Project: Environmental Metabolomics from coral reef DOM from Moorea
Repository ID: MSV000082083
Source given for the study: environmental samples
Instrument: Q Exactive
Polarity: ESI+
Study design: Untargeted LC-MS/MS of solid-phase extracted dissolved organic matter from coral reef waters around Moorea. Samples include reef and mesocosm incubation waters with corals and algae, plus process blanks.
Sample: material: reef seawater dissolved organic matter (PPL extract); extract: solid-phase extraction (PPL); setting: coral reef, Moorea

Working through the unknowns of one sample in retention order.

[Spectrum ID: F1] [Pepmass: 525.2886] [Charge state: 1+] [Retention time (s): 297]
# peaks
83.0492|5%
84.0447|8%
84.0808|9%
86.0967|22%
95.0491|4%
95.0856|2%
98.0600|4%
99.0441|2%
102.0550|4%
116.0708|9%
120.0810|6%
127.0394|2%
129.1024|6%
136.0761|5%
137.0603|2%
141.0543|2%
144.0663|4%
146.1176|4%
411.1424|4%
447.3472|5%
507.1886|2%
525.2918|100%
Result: Tentative formulas, best first: C30H42N2O4P+, score 0.60. The first would be C30H41N2O4P as [M+H]+. Assuming C30H42N2O4P+: fragment formulas: 136.0761 C8H10NO+, 129.1024 C6H13N2O+, 120.0810 C8H10N+, 98.0600 C5H8NO+, 95.0856 C7H11+, 95.0491 C6H7O+, 86.0967 C5H12N+, 84.0808 C5H10N+, 84.0447 C4H6NO+, 83.0492 C5H7O+.

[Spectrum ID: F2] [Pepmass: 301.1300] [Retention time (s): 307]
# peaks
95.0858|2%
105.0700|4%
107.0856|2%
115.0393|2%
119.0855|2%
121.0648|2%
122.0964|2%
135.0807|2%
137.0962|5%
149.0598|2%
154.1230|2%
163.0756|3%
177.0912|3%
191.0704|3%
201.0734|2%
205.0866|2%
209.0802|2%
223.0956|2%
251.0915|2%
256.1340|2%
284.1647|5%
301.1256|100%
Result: Low-mass fragments fit 154.1230 C9H16NO+, 137.0962 C9H13O+, 135.0807 C9H11O+, 122.0964 C8H12N+, 121.0648 C8H9O+, 119.0855 C9H11+, 115.0393 C5H7O3+, 107.0856 C8H11+, 105.0700 C8H9+, 95.0858 C7H11+.

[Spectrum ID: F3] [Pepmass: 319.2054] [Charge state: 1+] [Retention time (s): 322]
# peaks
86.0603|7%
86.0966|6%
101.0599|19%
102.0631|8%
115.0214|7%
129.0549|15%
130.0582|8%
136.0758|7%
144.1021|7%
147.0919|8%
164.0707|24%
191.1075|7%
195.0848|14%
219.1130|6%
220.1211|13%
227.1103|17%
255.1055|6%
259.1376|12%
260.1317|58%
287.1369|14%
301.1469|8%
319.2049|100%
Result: Losses from the precursor: C3H9N to 260.1317. Low-mass fragments fit 144.1021 C7H14NO2+, 129.0549 C6H9O3+, 101.0599 C5H9O2+, 86.0966 C5H12N+, 86.0603 C4H8NO+.

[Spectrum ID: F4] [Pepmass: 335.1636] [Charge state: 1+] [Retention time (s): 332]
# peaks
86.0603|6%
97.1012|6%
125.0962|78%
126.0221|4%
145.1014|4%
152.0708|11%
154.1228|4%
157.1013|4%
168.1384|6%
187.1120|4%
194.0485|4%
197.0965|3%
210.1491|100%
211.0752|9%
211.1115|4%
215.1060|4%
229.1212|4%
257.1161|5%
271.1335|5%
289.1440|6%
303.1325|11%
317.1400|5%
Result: Low-mass fragments fit 168.1384 C10H18NO+, 125.0962 C8H13O+, 97.1012 C7H13+, 86.0603 C4H8NO+.

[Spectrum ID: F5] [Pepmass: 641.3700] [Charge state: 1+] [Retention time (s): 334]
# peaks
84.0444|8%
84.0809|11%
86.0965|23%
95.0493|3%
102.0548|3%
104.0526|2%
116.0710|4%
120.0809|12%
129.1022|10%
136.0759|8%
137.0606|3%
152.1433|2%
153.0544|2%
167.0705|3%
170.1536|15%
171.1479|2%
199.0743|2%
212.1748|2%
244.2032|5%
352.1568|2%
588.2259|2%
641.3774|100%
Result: Low-mass fragments fit 167.0705 C9H11O3+, 153.0544 C8H9O3+, 152.1433 C10H18N+, 136.0759 C8H10NO+, 129.1022 C6H13N2O+, 120.0809 C8H10N+, 116.0710 C5H10NO2+, 102.0548 C4H8NO2+, 95.0493 C6H7O+, 86.0965 C5H12N+, 84.0809 C5H10N+, 84.0444 C4H6NO+. Possible markers: 136.0759 (tyrosine immonium), 120.0809 (phenylalanine immonium), 86.0965 (leucine or isoleucine immonium).

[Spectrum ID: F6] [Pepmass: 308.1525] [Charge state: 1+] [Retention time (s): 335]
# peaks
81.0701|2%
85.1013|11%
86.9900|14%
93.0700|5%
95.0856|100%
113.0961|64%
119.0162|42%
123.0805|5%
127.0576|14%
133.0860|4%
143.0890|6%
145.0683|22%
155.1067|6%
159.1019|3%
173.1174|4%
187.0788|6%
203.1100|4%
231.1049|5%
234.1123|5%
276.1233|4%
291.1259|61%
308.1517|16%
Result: Best ion formula, uncertain: C13H26NO5S+.
Annotated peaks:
  m/z 85.1013 C6H13+
  m/z 86.9900 C3H3OS+
  m/z 93.0700 C7H9+
  m/z 95.0856 C7H11+
  m/z 113.0961 C7H13O+
  m/z 119.0162 C4H7O2S+
  m/z 123.0805 C8H11O+
  m/z 127.0576 C7H11S+
  m/z 133.0860 C6H13O3+
  m/z 143.0890 C8H15S+
  m/z 145.0683 C7H13OS+
  m/z 155.1067 C9H15O2+
  m/z 187.0788 C9H15O2S+
  m/z 231.1049 C11H19O3S+ loss of C2H7NO2
  m/z 291.1259 C13H23O5S+ loss of NH3
  m/z 308.1517 precursor

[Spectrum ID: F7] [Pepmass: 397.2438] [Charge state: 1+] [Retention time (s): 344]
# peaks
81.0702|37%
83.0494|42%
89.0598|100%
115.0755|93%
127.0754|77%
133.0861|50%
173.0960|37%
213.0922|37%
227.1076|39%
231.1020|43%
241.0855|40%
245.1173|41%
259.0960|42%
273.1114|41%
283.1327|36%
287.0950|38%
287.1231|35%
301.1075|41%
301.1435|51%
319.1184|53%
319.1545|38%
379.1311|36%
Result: Best ion formula, uncertain: C18H37O9+. A better scan would help confirm this. Much of the strong signal is not assigned to this ion.

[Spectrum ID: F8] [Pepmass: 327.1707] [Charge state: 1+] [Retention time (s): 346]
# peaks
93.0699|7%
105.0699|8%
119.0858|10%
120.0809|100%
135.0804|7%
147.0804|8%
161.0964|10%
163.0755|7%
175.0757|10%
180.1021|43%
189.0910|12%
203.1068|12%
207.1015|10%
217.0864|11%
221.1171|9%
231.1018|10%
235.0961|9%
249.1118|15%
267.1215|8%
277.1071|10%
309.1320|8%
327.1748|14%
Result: [M+H]+ of C19H22N2O3; a weak lead is COC(=O)C(Cc1ccccc1)NC(=O)C(N)Cc1ccccc1 or something close to it. Likely class: Carboxylic acids and derivatives.
Annotated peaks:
  m/z 93.0699 C7H9+
  m/z 105.0699 C8H9+
  m/z 119.0858 C9H11+
  m/z 120.0809 C8H10N+
  m/z 135.0804 C9H11O+
  m/z 147.0804 C10H11O+
  m/z 161.0964 C11H13O+
  m/z 163.0755 C10H11O2+
  m/z 175.0757 C11H11O2+
  m/z 180.1021 C10H14NO2+
  m/z 189.0910 C12H13O2+
  m/z 203.1068 C13H15O2+
  m/z 207.1015 C12H15O3+
  m/z 217.0864 C13H13O3+
  m/z 221.1171 C13H17O3+
  m/z 231.1018 C14H15O3+ loss of C5H8N2
Candidates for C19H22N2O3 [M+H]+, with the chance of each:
  COC(=O)C(Cc1ccccc1)NC(=O)C(N)Cc1ccccc1 (29%)
  not listed (71%)
